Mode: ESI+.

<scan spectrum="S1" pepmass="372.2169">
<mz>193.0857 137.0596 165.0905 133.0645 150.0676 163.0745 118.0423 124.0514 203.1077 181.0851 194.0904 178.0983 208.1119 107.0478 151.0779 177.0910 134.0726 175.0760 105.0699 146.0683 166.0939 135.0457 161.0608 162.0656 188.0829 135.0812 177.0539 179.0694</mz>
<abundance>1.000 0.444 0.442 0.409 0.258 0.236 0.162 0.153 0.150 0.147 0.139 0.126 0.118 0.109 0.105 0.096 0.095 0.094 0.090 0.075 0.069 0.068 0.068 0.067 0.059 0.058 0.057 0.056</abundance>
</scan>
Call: Best ion formula, uncertain: C22H30NO4+. Confidence 0.87. Elutes at 7.1 min.
Peak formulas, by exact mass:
208.1119: C15H14N+
193.0857: C11H13O3+
181.0851: C10H13O3+
179.0694: C10H11O3+
178.0983: C11H14O2+•
177.0910: C11H13O2+
177.0539: C10H9O3+
175.0760: C11H11O2+
165.0905: C10H13O2+
163.0745: C10H11O2+
150.0676: C9H10O2+•
135.0812: C9H11O+
133.0645: C9H9O+
124.0514: C7H8O2+•
105.0699: C8H9+

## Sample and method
Source given for the study: food metagenome
Acquired on: maXis
Extract: ethanol-water
Material: food
Method: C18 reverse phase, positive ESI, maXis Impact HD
Project: GFOP - Food - Plate1-26;28
